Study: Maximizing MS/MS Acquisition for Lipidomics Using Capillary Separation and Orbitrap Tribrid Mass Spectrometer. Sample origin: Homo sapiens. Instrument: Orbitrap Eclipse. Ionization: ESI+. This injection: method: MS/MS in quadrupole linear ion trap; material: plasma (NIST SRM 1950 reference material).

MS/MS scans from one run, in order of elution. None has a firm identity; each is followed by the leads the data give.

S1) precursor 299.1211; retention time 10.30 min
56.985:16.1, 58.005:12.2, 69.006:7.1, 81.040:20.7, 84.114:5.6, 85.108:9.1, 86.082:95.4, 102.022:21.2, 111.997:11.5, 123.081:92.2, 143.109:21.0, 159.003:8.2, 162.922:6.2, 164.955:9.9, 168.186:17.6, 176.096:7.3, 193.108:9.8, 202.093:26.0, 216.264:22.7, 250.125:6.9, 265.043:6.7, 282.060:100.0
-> Ion formula C17H19N2OS+; adduct and structure open. A better scan would help confirm this. Some main peaks are unassigned, so the spectrum may be mixed.

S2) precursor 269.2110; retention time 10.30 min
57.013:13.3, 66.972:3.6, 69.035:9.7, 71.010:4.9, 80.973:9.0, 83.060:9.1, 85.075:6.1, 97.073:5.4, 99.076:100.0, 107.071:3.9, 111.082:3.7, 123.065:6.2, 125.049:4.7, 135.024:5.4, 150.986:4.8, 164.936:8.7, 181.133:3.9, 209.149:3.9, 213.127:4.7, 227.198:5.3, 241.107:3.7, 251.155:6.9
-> Not annotated.

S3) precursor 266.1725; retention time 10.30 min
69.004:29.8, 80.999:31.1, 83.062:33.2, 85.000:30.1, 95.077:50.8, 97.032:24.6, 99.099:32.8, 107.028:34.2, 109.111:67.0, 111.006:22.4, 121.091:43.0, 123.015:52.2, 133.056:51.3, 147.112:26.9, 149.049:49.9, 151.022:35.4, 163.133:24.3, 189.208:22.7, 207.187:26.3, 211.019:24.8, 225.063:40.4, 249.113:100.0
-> No confident match or formula.

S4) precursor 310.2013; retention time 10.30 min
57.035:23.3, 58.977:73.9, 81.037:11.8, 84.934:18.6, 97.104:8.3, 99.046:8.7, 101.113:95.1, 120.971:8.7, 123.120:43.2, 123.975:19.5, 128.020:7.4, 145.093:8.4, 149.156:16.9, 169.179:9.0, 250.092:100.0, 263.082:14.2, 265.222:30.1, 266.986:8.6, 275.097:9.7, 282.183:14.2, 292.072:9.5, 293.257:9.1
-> Best ion formula, uncertain: C17H28NO4+. Some main peaks are unassigned, so the spectrum may be mixed.

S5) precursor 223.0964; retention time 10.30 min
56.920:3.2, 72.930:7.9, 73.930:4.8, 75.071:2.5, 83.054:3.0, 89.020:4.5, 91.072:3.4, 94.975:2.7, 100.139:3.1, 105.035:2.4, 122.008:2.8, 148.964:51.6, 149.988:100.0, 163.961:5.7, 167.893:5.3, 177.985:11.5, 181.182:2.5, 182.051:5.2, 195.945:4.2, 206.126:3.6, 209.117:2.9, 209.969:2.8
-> Best ion formula, uncertain: C12H15O4+. Some main peaks are unassigned, so the spectrum may be mixed.

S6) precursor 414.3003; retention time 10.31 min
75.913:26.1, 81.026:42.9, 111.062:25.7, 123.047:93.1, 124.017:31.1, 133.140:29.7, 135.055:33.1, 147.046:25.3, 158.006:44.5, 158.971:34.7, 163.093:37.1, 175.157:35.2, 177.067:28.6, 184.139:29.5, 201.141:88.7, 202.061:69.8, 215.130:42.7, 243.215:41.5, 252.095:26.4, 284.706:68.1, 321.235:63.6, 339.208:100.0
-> Best ion formula, uncertain: C26H40NO3+. Some main peaks are unassigned, so the spectrum may be mixed.

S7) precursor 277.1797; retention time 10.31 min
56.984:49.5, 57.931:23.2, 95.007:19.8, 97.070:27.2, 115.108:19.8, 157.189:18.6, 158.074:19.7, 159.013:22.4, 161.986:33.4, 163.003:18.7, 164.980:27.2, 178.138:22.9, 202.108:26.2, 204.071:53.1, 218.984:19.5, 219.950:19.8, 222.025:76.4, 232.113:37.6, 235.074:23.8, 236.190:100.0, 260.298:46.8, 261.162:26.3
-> Best ion formula, uncertain: C17H25O3+. A better scan would help confirm this. Some main peaks are unassigned, so the spectrum may be mixed.

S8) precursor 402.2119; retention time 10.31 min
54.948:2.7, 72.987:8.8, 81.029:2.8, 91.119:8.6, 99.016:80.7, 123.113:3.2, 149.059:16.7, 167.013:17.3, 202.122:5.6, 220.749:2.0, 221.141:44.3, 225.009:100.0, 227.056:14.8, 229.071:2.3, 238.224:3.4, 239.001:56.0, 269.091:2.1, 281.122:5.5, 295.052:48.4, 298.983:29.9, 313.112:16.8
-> Reads as siloxane background ion. A better scan would help confirm this. (p = 0.93)

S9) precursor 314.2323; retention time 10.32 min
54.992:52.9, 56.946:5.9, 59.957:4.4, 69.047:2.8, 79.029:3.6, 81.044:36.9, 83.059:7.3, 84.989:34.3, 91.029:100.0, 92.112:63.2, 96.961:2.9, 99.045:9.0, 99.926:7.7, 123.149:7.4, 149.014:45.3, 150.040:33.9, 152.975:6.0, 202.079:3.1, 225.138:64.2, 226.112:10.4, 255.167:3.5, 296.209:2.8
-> Unassigned.

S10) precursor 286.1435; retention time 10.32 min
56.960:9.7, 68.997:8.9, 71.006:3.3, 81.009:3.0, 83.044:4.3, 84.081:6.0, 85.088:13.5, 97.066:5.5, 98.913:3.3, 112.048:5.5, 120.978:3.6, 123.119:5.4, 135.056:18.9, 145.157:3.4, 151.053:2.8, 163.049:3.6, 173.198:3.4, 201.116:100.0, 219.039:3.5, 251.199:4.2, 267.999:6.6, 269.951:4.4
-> Best ion formula, uncertain: C17H20NO3+.

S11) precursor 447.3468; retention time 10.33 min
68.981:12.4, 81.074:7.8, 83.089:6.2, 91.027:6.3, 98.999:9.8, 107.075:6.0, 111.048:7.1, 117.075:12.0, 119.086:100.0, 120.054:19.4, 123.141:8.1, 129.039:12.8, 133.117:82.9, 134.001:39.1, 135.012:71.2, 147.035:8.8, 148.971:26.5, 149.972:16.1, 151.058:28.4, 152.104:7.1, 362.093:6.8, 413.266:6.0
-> Best ion formula, uncertain: C28H47O4+. Some main peaks are unassigned, so the spectrum may be mixed.

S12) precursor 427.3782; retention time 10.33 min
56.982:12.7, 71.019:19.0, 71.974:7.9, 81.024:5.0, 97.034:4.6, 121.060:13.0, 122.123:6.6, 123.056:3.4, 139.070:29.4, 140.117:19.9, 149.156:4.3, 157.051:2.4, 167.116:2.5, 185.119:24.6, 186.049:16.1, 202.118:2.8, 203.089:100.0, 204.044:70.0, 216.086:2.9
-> Ion formula C26H51O4+; adduct and structure open. A better scan would help confirm this. Some main peaks are unassigned, so the spectrum may be mixed.

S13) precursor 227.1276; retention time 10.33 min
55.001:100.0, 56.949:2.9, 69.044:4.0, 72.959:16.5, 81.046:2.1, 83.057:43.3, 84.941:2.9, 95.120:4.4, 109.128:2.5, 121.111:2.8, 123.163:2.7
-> Ion formula C12H19O4+; adduct and structure open. A better scan would help confirm this. Some main peaks are unassigned, so the spectrum may be mixed.

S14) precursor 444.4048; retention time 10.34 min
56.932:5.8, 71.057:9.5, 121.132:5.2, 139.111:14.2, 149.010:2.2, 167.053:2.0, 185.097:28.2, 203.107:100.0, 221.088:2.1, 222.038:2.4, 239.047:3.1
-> Ion formula C26H54NO4+; adduct and structure open. A better scan would help confirm this.

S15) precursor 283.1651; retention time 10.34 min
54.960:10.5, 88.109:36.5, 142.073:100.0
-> Best ion formula, uncertain: C14H23N2O4+. A better scan would help confirm this. (p = 0.73).
Ranked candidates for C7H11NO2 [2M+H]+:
0.24 1-morpholin-4-ylprop-2-en-1-one, C=CC(=O)N1CCOCC1
0.76 something else
